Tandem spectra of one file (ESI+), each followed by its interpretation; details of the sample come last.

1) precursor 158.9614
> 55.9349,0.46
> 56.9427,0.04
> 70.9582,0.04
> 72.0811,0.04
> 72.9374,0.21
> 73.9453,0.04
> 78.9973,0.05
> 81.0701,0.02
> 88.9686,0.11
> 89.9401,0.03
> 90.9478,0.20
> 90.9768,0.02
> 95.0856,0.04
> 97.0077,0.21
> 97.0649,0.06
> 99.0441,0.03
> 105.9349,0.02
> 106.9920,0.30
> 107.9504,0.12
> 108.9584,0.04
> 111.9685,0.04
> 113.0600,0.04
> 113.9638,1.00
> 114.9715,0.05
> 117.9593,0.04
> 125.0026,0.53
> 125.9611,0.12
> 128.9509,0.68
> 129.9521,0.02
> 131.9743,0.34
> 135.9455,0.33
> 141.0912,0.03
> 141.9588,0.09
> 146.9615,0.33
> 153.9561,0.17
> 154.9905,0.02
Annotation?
Likely inorganic or metal-containing ion. RT = 1.0 min

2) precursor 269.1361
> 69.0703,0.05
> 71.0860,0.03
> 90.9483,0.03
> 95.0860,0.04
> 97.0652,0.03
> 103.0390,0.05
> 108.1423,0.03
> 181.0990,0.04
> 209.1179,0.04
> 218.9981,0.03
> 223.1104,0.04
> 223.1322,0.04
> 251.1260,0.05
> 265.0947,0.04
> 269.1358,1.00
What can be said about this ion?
Losses from the precursor: H2O to 251.1260. Tentative composition C12H22NaO5+. RT = 1.0 min

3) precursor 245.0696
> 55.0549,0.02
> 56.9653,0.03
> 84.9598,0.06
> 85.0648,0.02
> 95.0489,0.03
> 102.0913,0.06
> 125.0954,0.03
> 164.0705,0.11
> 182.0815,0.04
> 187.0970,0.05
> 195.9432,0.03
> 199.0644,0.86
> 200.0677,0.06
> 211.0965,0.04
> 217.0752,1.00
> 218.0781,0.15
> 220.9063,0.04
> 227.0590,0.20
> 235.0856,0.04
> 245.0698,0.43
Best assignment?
Likely metal adduct ion. RT = 1.0 min

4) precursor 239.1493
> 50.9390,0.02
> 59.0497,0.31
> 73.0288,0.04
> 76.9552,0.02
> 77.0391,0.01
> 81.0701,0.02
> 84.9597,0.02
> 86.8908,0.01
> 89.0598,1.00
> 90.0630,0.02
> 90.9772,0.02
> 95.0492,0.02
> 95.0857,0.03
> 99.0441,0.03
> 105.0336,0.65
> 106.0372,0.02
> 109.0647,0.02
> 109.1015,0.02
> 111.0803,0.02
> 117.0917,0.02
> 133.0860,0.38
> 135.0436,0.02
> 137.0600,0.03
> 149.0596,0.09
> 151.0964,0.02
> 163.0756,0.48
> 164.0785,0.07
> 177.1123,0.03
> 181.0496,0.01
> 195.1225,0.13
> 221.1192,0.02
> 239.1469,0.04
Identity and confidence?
[M+H]+ of C10H22O6; a weak lead is pentaethylene glycol, OCCOCCOCCOCCOCCO or something close to it. Likely class: Organooxygen compounds. RT = 1.0 min.
Possible structures for C10H22O6 [M+H]+ (probability): pentaethylene glycol, OCCOCCOCCOCCOCCO 0.27; something else 0.73

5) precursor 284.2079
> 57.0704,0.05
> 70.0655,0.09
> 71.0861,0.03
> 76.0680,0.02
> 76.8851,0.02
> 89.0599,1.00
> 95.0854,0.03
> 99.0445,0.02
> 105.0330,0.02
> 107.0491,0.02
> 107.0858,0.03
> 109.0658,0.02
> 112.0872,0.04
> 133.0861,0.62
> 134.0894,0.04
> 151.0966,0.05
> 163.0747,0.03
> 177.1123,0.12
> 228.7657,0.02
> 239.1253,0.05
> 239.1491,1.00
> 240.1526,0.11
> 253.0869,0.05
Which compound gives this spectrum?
Losses from the precursor: C2H7N to 239.1491. Tentatively 3,6,9,12,15-Pentaoxaheptadecan-1-ol, CCOCCOCCOCCOCCOCCO (C12H26O6, [M+NH4]+). Likely class: Organooxygen compounds. RT = 1.0 min.
Possible structures for C12H26O6 [M+NH4]+ (probability): 3,6,9,12,15-Pentaoxaheptadecan-1-ol, CCOCCOCCOCCOCCOCCO 0.53; something else 0.47

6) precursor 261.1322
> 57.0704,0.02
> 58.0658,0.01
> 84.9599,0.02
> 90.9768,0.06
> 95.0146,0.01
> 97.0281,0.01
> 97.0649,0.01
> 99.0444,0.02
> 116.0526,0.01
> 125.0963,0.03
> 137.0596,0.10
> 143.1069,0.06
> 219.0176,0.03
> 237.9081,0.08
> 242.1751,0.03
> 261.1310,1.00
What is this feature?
[M+Na]+ of C10H22O6; a weak lead is pentaethylene glycol, OCCOCCOCCOCCOCCO or something close to it. Another ion of the same compound would help confirm this. RT = 1.1 min

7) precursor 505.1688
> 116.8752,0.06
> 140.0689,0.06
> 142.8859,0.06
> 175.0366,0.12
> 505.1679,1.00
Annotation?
Composition C23H30NaO11+; not identified further. A better scan would help confirm this. RT = 1.1 min

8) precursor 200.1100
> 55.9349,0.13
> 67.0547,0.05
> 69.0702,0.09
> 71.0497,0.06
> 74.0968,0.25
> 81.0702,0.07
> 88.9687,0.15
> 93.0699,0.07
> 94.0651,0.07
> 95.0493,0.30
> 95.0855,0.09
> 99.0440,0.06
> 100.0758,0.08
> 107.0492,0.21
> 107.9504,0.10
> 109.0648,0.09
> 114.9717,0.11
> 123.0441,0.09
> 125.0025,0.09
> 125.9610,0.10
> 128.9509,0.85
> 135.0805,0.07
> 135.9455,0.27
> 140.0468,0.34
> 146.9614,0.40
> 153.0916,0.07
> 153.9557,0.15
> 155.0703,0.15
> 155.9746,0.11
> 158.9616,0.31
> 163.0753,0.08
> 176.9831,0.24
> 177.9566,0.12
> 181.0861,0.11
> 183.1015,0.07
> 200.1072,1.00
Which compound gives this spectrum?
By mass alone: 95.0855 C7H11+, 94.0651 C6H8N+, 93.0699 C7H9+, 81.0702 C6H9+, 74.0968 C4H12N+, 71.0497 C4H7O+, 69.0702 C5H9+, 67.0547 C5H7+. Formula: undetermined. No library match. RT = 1.1 min

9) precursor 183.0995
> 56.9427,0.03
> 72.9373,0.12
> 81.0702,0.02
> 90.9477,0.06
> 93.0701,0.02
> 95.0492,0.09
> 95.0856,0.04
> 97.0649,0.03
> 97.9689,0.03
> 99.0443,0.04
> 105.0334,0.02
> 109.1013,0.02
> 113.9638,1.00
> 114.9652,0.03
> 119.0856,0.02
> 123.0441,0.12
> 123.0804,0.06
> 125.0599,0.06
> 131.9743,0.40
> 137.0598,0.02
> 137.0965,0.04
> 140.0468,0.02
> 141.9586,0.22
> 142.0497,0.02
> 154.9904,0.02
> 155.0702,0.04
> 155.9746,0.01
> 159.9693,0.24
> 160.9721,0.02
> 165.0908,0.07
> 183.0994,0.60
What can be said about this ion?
Tentative composition C6H11N6O+. A better scan would help confirm this. Some main peaks are unassigned, so the spectrum may be mixed. RT = 1.1 min

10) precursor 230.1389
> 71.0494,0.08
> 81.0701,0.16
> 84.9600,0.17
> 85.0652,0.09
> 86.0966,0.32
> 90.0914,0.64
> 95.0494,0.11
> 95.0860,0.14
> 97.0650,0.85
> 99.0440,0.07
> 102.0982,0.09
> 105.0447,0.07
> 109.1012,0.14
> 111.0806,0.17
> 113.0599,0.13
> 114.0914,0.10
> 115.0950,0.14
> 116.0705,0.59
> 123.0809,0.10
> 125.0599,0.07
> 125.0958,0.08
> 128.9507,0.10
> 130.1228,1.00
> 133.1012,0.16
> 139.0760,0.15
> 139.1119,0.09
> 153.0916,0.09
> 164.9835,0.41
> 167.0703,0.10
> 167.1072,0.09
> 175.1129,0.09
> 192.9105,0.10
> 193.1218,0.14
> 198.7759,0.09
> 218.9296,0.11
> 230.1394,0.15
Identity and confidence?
Losses from the precursor: C3H9NO2 to 139.0760. C11H20NO4+; most likely C11H19NO4 as [M+H]+. No structure assigned. RT = 1.1 min

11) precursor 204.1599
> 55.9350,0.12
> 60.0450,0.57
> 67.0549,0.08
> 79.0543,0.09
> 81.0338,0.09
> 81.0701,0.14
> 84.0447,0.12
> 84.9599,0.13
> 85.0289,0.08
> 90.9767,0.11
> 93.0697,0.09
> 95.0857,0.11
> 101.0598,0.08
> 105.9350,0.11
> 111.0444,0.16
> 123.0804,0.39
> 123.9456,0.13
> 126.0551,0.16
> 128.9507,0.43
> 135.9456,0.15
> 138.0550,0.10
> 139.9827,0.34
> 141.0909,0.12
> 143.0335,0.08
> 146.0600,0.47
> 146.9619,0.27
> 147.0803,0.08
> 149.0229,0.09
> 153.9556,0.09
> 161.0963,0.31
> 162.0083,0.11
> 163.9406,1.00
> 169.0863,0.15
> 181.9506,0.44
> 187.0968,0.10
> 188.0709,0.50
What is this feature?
Composition C10H22NO3+; not identified further. A better scan would help confirm this. Some main peaks are unassigned, so the spectrum may be mixed. RT = 1.1 min

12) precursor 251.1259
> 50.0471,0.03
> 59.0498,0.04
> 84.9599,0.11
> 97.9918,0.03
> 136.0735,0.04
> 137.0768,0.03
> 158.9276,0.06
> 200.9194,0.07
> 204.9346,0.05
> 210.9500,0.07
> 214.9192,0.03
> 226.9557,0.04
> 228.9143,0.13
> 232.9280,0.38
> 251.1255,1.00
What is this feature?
Likely inorganic or metal-containing ion. RT = 1.1 min

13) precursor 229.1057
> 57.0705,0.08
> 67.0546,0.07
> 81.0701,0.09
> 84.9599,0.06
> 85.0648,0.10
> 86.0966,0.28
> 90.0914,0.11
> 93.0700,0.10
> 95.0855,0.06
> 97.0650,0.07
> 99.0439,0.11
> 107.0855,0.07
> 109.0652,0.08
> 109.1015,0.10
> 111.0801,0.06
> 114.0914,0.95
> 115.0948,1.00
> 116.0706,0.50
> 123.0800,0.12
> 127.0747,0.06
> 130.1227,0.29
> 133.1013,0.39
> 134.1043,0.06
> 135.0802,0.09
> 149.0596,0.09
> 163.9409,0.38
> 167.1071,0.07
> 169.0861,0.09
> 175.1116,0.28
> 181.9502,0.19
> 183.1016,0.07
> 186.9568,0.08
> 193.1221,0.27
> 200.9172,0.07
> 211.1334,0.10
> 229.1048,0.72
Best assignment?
By mass alone: 109.1015 C8H13+, 107.0855 C8H11+, 93.0700 C7H9+, 90.0914 C4H12NO+, 86.0966 C5H12N+, 81.0701 C6H9+, 67.0546 C5H7+, 57.0705 C4H9+. Formula: undetermined. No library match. RT = 1.2 min

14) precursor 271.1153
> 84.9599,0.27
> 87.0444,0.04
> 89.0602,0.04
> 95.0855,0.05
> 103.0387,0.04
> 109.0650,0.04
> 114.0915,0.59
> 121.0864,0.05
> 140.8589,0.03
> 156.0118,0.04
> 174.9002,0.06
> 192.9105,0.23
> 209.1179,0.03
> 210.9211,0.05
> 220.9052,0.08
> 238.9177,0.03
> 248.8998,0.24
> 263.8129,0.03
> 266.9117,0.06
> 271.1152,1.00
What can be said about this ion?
Tentative composition C11H20NaO6+. RT = 1.2 min

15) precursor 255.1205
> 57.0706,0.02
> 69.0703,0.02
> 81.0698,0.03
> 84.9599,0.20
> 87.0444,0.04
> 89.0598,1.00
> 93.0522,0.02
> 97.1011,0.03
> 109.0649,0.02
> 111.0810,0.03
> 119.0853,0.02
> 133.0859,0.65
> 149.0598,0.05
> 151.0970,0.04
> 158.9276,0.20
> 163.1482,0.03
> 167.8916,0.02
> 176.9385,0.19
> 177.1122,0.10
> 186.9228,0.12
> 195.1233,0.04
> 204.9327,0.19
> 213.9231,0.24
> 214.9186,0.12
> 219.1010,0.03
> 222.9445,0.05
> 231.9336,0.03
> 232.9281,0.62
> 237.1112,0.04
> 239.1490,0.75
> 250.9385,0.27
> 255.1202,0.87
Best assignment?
Tentative composition C11H20NaO5+. A better scan would help confirm this. Some main peaks are unassigned, so the spectrum may be mixed. RT = 1.2 min

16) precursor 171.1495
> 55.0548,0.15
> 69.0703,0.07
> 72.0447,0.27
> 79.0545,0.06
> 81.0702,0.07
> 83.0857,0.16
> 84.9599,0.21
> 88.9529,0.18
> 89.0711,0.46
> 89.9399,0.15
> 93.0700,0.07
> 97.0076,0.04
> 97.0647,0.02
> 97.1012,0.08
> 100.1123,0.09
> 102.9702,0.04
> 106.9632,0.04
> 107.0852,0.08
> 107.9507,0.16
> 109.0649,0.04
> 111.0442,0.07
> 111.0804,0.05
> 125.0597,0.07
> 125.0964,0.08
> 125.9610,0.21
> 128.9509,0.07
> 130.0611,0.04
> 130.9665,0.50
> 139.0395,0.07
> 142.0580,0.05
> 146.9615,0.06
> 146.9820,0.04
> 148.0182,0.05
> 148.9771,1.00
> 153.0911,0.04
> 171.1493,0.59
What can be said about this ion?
Tentative composition C9H19N2O+. Some main peaks are unassigned, so the spectrum may be mixed. RT = 1.2 min

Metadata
MS platform: Q Exactive
Sample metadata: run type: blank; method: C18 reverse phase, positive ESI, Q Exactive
